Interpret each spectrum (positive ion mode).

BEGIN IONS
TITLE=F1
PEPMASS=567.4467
85.1012 286 C6H13+
87.0434 225 C4H7O2+
89.0596 999 C4H9O2+
99.1187 179
131.1062 281 C7H15O2+
133.0862 726
177.1132 366
183.2098 138 C13H27+
221.1410 205
239.1502 179
271.2659 349
272.2649 205
283.2657 236
309.2829 528
315.2907 365
371.2272 670 C16H35O9+
565.3713 146
567.4480 445 C30H63O9+ (precursor)
END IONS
C30H63O9+; most likely C30H62O9 as [M+H]+. No structure assigned. This scan alone may not settle the call. Eluted at 7.0 min.
Chance of each structure for C30H62O9 [M+H]+: CCCCCCCCCCCCCCOCCOCCOCCOCCOCCOCCOCCOCCO 0.32; none of these 0.68

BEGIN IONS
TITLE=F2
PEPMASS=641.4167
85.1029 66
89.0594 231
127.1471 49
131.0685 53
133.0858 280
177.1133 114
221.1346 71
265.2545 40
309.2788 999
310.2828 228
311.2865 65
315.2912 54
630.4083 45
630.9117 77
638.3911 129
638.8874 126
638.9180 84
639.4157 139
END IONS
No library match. No confident formula. Small ions: 89.0594 C4H9O2+. Often a marker: 89.0594 (polyethylene glycol unit); isomers are possible. Eluted at 7.0 min.

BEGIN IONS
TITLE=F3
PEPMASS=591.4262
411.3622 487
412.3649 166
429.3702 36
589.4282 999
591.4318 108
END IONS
C35H59O7+; most likely C35H58O7 as [M+H]+. No structure assigned. Some main peaks are unassigned, so the spectrum may be mixed. Eluted at 7.0 min.

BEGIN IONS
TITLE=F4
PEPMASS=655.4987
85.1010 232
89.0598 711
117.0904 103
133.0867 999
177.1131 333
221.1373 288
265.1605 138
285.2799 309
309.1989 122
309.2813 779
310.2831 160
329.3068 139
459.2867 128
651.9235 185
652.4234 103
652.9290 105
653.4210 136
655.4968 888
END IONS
Composition C34H71O11+; not identified further. This scan alone may not settle the call. Eluted at 7.0 min.

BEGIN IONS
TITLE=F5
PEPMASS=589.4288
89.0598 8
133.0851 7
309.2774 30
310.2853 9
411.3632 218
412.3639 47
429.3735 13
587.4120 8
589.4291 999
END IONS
Ion formula probably C30H62NaO9+. Another ion of the same compound would help confirm this. Eluted at 7.1 min.

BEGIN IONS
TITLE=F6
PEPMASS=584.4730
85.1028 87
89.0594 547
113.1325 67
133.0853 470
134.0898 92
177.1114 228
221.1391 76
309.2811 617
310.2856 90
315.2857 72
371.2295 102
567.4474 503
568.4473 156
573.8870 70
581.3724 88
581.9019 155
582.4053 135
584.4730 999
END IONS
Ion formula probably C30H66NO9+. This scan alone may not settle the call. Eluted at 7.1 min.

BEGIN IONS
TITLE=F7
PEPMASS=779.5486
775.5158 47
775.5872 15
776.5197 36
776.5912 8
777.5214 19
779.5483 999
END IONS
Ion formula probably C39H80NaO13+. Another ion of the same compound would help confirm this. Eluted at 7.1 min.

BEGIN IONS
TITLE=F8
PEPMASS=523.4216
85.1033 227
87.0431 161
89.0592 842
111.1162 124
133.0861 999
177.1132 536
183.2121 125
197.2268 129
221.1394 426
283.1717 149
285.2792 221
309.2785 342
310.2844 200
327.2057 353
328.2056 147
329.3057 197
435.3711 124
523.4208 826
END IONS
Ion formula probably C28H59O8+. This scan alone may not settle the call. Eluted at 7.1 min.

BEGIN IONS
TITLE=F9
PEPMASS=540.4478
85.1002 124 C6H13+
89.0603 591
90.0642 79
113.1339 103
133.0866 539
173.1186 74
177.1106 155
221.1391 141
309.2796 424
310.2840 78
327.2009 103 C14H31O8+
329.2999 102
523.4202 999 C28H59O8+ loss of NH3
524.4276 202
537.3414 131
538.3269 122
538.3649 95
540.4466 908 C28H62NO8+ (precursor)
END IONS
Ion formula probably C28H62NO8+. This scan alone may not settle the call. Eluted at 7.1 min.
Chance of each structure for C28H58O8 [M+NH4]+: CCCCCCCCCCCCCCOCCOCCOCCOCCOCCOCCOCCO 0.24; none of these 0.76

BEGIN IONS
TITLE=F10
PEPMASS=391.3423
83.0937 68
85.1019 332 C6H13+
89.0595 999
97.1036 68
99.1218 80
100.1185 63
113.1322 101 C8H17+
127.1388 70
133.0854 507
151.0960 80 C6H15O4+
169.1961 93
183.2081 298
195.1229 507 C8H19O5+
197.2220 146
227.2342 74
285.2730 141
389.2480 76
391.3425 792 C22H47O5+ (precursor)
END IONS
C22H47O5+; most likely C22H46O5 as [M+H]+. No structure assigned. Eluted at 7.2 min.
Chance of each structure for C22H46O5 [M+H]+: 2-[2-[2-(2-tetradecoxyethoxy)ethoxy]ethoxy]ethanol, CCCCCCCCCCCCCCOCCOCCOCCOCCO 0.38; 2-[2-[2-(2-tetradecan-6-yloxyethoxy)ethoxy]ethoxy]ethanol, CCCCCCCCC(CCCCC)OCCOCCOCCOCCO 0.08; 2-[2-[2-(2-tetradecan-7-yloxyethoxy)ethoxy]ethoxy]ethanol, CCCCCCCC(CCCCCC)OCCOCCOCCOCCO 0.06; 1-[2-[2-(2-hydroxyethoxy)ethoxy]ethoxy]hexadecan-2-ol, CCCCCCCCCCCCCCC(O)COCCOCCOCCO 0.04; 1-[2-[2-[2-(2-hexoxyethoxy)ethoxy]ethoxy]ethoxy]octane, CCCCCCCCOCCOCCOCCOCCOCCCCCC 0.04; none of these 0.40

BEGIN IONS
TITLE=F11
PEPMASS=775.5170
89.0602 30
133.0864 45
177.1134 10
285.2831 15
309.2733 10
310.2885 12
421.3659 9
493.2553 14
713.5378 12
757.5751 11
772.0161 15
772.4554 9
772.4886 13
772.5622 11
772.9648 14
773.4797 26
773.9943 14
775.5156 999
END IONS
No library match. No confident formula. Small ions: 89.0602 C4H9O2+. Often a marker: 89.0602 (polyethylene glycol unit); isomers are possible. Eluted at 7.2 min.

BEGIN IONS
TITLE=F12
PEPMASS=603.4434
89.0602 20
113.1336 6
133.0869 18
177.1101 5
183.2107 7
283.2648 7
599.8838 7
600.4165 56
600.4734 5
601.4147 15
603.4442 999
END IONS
Ion formula probably C31H64NaO9+. Another ion of the same compound would help confirm this. Eluted at 7.2 min.

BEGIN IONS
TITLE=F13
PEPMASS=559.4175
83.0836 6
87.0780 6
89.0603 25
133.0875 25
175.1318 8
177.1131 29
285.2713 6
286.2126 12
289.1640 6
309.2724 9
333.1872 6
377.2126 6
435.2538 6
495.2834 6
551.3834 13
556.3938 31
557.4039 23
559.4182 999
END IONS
Ion formula probably C29H60NaO8+. This scan alone may not settle the call. Eluted at 7.2 min.

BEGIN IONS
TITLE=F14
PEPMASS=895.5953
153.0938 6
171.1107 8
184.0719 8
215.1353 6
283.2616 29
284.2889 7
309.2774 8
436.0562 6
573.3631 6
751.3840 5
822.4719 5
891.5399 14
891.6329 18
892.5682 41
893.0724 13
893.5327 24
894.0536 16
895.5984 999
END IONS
Ion formula probably C44H88NaO16+. Another ion of the same compound would help confirm this. Eluted at 7.2 min.

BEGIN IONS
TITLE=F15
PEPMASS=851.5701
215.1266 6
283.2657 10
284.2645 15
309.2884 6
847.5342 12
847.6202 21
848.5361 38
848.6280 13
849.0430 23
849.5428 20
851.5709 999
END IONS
Ion formula probably C42H84NaO15+. Another ion of the same compound would help confirm this. Eluted at 7.2 min.

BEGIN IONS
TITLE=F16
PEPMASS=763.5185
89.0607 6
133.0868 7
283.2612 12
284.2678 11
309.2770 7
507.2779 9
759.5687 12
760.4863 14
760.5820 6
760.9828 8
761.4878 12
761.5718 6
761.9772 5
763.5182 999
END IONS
Ion formula probably C38H76NaO13+. Eluted at 7.3 min.

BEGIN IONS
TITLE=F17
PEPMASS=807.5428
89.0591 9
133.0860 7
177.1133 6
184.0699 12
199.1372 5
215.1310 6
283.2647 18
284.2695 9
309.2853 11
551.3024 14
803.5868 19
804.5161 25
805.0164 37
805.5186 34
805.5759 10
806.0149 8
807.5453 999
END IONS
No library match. No confident formula. Small ions: 89.0591 C4H9O2+. Often a marker: 89.0591 (polyethylene glycol unit); isomers are possible. Eluted at 7.3 min.

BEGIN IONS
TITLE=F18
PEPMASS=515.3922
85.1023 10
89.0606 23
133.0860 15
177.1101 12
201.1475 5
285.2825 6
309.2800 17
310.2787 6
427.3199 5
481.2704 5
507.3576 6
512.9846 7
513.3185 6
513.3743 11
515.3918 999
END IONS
Ion formula probably C27H56NaO7+. This scan alone may not settle the call. Eluted at 7.3 min.

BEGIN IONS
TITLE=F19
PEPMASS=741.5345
89.0597 55 C4H9O2+
133.0849 125
177.1110 103 C8H17O4+
221.1408 58
283.2638 999 C18H35O2+
284.2669 186
309.2801 31
415.3418 57 C24H47O5+
737.5295 111
738.4982 71
738.9713 61
739.4606 53
739.4910 54
741.5363 180 C38H77O13+ (precursor)
END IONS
Tentatively CCCCCCCCCCCCCCCC(=O)OCCOCCOCCOCCOCCOCCOCCOCCOCCOCCOCCO or a related isomer (C38H76O13, [M+H]+). Eluted at 7.3 min.
Chance of each structure for C38H76O13 [M+H]+: CCCCCCCCCCCCCCCC(=O)OCCOCCOCCOCCOCCOCCOCCOCCOCCOCCOCCO 0.64; none of these 0.36

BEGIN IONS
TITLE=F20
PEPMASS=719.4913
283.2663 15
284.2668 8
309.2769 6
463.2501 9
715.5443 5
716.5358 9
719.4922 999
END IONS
Ion formula probably C36H72NaO12+. This scan alone may not settle the call. Eluted at 7.3 min.

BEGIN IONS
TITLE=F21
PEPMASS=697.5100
89.0599 61 C4H9O2+
133.0861 61
177.1140 33
283.2640 999 C18H35O2+
284.2663 234
309.2781 35
694.4514 46
697.5084 130 C36H73O12+ (precursor)
END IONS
Ion formula probably C36H73O12+. Another ion of the same compound would help confirm this. Eluted at 7.3 min.

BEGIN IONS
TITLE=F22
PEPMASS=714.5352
89.0590 77 C4H9O2+
133.0861 64
177.1134 46
221.1381 37
283.2634 999 C18H35O2+
284.2675 239
285.2702 30
309.2769 46 C20H37O2+
463.2517 38
653.4936 32
697.5101 64 C36H73O12+ loss of NH3
698.5068 30
711.4549 48
714.5377 513 C36H76NO12+ (precursor)
END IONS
Likely CCCCCCCCCCCCCCCC(=O)OCCOCCOCCOCCOCCOCCOCCOCCOCCOCCO or a close isomer (C36H72O12, [M+NH4]+). Likely class: Fatty Acyls. Eluted at 7.3 min.
Chance of each structure for C36H72O12 [M+NH4]+: CCCCCCCCCCCCCCCC(=O)OCCOCCOCCOCCOCCOCCOCCOCCOCCOCCO 0.71; none of these 0.29

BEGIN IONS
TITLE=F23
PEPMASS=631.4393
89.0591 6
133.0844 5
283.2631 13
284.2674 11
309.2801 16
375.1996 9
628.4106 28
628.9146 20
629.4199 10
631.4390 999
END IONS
C32H64NaO10+; most likely C32H64O10 as [M+Na]+. No structure assigned. Eluted at 7.3 min.

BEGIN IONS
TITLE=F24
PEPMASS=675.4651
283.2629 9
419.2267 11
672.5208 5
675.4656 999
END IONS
Ion formula probably C34H68NaO11+. This scan alone may not settle the call. Eluted at 7.3 min.

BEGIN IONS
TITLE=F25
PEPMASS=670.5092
89.0596 64 C4H9O2+
133.0872 76
177.1147 66
215.1277 40
283.2635 999 C18H35O2+
284.2668 239
285.2738 54
419.2256 45
609.4533 40 C32H65O10+ loss of C2H7NO
653.4876 82
654.4880 34
667.4266 31
670.5112 404 C34H72NO11+ (precursor)
END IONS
Ion formula probably C34H72NO11+. Another ion of the same compound would help confirm this. Eluted at 7.3 min.
